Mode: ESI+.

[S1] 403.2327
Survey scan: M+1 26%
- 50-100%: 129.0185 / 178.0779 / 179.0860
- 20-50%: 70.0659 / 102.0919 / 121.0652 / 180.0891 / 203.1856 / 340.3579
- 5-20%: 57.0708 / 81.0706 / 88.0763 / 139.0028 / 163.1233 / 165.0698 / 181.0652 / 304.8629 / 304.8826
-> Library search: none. No formula scored well. By mass alone: 163.1233 C10H15N2+, 129.0185 C5H5O4+, 121.0652 C8H9O+, 102.0919 C5H12NO+, 88.0763 C4H10NO+, 81.0706 C6H9+. It comes off at 684 s. Energy setting: 55.

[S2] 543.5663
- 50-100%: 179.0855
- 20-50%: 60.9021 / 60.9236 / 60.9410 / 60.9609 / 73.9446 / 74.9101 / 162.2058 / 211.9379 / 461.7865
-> Reads as inorganic or metal-containing ion. Confidence 0.65. It comes off at 720 s. Energy setting: 55.

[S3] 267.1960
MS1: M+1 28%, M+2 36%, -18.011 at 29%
- 50-100%: 267.1956 [C16H27O3+ precursor]
- 5-20%: 55.0550 [C4H7+] / 57.0707 [C4H9+] / 67.0549 [C5H7+] / 68.9978 [C3HO2+] / 69.0706 [C5H9+] / 79.0549 [C6H7+] / 81.0705 [C6H9+] / 87.0084 [C3H3O3+] / 93.0703 [C7H9+] / 95.0861 [C7H11+] / 111.0081 [C5H3O3+] / 113.0237 [C5H5O3+] / 126.0314 [C6H6O3+•]
- 0-5%: 55.0187 [C3H3O+] / 127.0392 [C6H7O3+] / 197.1173 [C11H17O3+ (loss of C5H10)] / 211.1329 [C12H19O3+ (loss of C4H8)]
-> Tentatively 4-hydroxy-6-undecylpyran-2-one, CCCCCCCCCCCc1cc(O)cc(=O)o1 or a related isomer (C16H26O3, [M+H]+). Likely class: Pyrans. Confidence 0.51. It comes off at 693 s. Energy setting: 55.
Candidates for C16H26O3 [M+H]+, with the chance of each: 4-hydroxy-6-undecylpyran-2-one, CCCCCCCCCCCc1cc(O)cc(=O)o1, p=35% | 4-hydroxy-6-(2-methyldecyl)-pyran-2-one, CCCCCCCCC(C)Cc1cc(O)cc(=O)o1, p=4% | other, p=61%

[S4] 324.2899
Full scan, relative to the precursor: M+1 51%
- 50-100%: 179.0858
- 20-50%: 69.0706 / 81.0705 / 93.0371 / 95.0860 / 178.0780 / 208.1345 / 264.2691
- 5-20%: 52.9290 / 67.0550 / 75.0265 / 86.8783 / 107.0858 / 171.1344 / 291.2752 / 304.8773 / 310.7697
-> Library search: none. No formula scored well. Mass differences fit C2H4O2 to 264.2691. By mass alone: 107.0858 C8H11+, 95.0860 C7H11+, 81.0705 C6H9+, 69.0706 C5H9+. It comes off at 709 s. Energy setting: 55.

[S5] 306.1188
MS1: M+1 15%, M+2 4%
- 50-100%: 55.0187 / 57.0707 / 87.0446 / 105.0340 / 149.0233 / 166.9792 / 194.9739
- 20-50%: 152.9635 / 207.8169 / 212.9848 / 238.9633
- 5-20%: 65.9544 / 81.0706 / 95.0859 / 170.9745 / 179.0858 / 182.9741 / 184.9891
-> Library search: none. No formula scored well. By mass alone: 95.0859 C7H11+, 87.0446 C4H7O2+, 81.0706 C6H9+. It comes off at 695 s. Energy setting: 55.

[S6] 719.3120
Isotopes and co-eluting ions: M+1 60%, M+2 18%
- 50-100%: 179.0858 [C14H11+]
- 20-50%: 121.0651 [C8H9O+] / 178.0779 [C14H10+•]
- 5-20%: 93.0705 [C7H9+] / 165.0702 [C13H9+]
- 0-5%: 180.0892 / 209.1599 / 304.8835
-> Best ion formula, uncertain: C46H43N2O6+. Confidence 0.50. It comes off at 689 s. Energy setting: 55.
Candidates for C23H21NO3 [2M+H]+, with the chance of each: 9H-fluoren-9-ylmethyl N-[2-(4-hydroxyphenyl)ethyl]carbamate, O=C(NCCc1ccc(O)cc1)OCC1c2ccccc2-c2ccccc21 (in silico), p=19% | other, p=81%

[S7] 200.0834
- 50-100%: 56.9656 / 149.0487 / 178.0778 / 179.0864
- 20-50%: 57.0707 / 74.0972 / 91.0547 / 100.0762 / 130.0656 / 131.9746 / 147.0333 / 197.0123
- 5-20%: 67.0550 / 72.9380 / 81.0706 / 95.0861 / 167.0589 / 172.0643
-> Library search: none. No formula scored well. By mass alone: 130.0656 C9H8N+, 100.0762 C5H10NO+, 95.0861 C7H11+, 91.0547 C7H7+, 81.0706 C6H9+. It comes off at 693 s. Energy setting: 55.

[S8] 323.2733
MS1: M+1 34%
- 50-100%: 67.0550 [C5H7+] / 81.0705 [C6H9+] / 93.0704 [C7H9+] / 95.0861 [C7H11+] / 105.0703 [C8H9+] / 107.0860 [C8H11+] / 109.1015 [C8H13+] / 119.0858 [C9H11+] / 131.0858 [C10H11+] / 145.1012 [C11H13+] / 159.1171 [C12H15+] / 178.0779 / 179.0862 / 213.1641 [C16H21+]
- 20-50%: 91.0548 [C7H7+] / 121.1016 [C9H13+] / 133.1013 [C10H13+] / 227.1793 [C17H23+ (loss of C7H12)]
-> Best ion formula, uncertain: C24H35+. Another ion of the same compound would help confirm this. Confidence 0.89. It comes off at 689 s. Energy setting: 55.

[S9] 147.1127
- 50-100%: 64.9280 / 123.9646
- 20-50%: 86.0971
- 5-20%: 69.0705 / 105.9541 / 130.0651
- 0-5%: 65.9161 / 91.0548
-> Best ion formula, uncertain: C6H15N2O2+. Some main peaks are unassigned, so the spectrum may be mixed. The spectrum may be mixed. It comes off at 722 s. Energy setting: 55.

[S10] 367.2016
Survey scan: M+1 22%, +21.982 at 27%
- 50-100%: 178.0779 [C14H10+•] / 179.0858 [C14H11+]
- 20-50%: 55.0551 [C4H7+] / 57.0707 [C4H9+] / 67.0550 [C5H7+] / 69.0706 [C5H9+] / 81.0706 [C6H9+] / 83.0862 [C6H11+] / 93.0704 [C7H9+] / 95.0861 [C7H11+]
- 5-20%: 79.0549 [C6H7+] / 86.0970 [C5H12N+] / 95.0496 [C6H7O+] / 97.1015 [C7H13+] / 107.0859 [C8H11+] / 109.1014 [C8H13+] / 121.1015 [C9H13+] / 303.2679
-> Likely formula C22H26N2O3 ([M+H]+, ion C22H27N2O3+). Confidence 0.75. It comes off at 685 s. Energy setting: 55.
Candidates for C22H26N2O3 [M+H]+, with the chance of each: CC(=O)NCCCCCNC(=O)OCC1c2ccccc2-c2ccccc21 (in silico), p=12% | other, p=88%

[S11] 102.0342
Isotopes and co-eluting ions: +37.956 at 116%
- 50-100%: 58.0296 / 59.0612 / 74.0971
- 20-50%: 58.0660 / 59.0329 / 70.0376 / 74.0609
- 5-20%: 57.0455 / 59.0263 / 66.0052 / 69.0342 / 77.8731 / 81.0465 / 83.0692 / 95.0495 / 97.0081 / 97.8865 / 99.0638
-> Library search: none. No formula scored well. It comes off at 704 s. Energy setting: 55.

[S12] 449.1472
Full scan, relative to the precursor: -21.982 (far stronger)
- 50-100%: 178.0779 [C14H10+•] / 179.0860 [C14H11+]
- 20-50%: 253.0749 [C16H10N2Na+]
- 5-20%: 56.9657 / 57.0707 [C4H9+] / 105.0340 [C7H5O+] / 147.0331 / 149.0235 [C8H5O3+] / 149.0488 / 180.0894 / 193.0653 [C14H9O+] / 197.0126 / 202.9681 / 215.0231 / 241.0025 / 271.0865 / 304.8643 / 304.8858
-> [M+Na]+ of C26H22N2O4, probably O=C(NC(Cc1c[nH]c2ccccc12)C(=O)O)OCC1c2ccccc2-c2ccccc21. Likely class: Fluorenes. Another ion of the same compound would help confirm this. Confidence 0.84. It comes off at 694 s. Energy setting: 55.

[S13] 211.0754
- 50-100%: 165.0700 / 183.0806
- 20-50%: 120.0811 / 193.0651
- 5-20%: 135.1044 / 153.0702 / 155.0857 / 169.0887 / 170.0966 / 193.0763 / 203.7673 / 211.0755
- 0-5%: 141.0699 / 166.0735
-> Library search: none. Tentative formulas, best first: C14H11O2+, score 0.96. Top candidate: [M+H]+ of C14H10O2. If C14H11O2+: fragment formulas: 193.0651 C14H9O+, 183.0806 C13H11O+, 165.0700 C13H9+, 155.0857 C12H11+, 153.0702 C12H9+, 141.0699 C11H9+. Mass differences fit H2O to 193.0651, CO to 183.0806, CH2O2 to 165.0700. It comes off at 703 s. Energy setting: 55.

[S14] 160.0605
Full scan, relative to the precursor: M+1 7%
- 50-100%: 70.0659 [C4H8N+ (loss of C2H2O4)]
- 20-50%: 114.0553 [C5H8NO2+ (loss of CH2O2)]
- 5-20%: 116.0710 [C5H10NO2+ (loss of CO2)] / 131.9745 / 132.0810 / 149.9851
-> Best ion formula, uncertain: C6H10NO4+. This spectrum alone may not be enough to confirm it. Confidence 0.84. It comes off at 685 s. Energy setting: 55.
Candidates for C6H9NO4 [M+H]+, with the chance of each: pyrrolidine-1,2-dicarboxylic acid, O=C(O)C1CCCN1C(=O)O, p=40% | other, p=60%

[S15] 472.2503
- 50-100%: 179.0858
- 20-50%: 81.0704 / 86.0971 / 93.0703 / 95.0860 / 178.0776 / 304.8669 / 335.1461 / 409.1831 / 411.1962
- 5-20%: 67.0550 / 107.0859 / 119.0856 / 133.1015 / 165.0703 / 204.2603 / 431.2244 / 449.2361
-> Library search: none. No formula scored well. By mass alone: 133.1015 C10H13+, 119.0856 C9H11+, 107.0859 C8H11+, 95.0860 C7H11+, 93.0703 C7H9+, 86.0971 C5H12N+, 81.0704 C6H9+. It comes off at 690 s. Energy setting: 55.

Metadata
Organism or sample type: Bacteroides thetaiotaomicron
MS platform: Thermo Q-Exactive HF
Preparation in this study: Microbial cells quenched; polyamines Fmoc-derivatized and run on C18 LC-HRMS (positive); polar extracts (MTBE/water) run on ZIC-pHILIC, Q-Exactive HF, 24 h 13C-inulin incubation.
Time: 24 h
Material: microbial cells
Strain: ATCC 29148
Treatment: 13C-labelled inulin tracer
Method: Fmoc-derivatization-LC-HRMS
Title: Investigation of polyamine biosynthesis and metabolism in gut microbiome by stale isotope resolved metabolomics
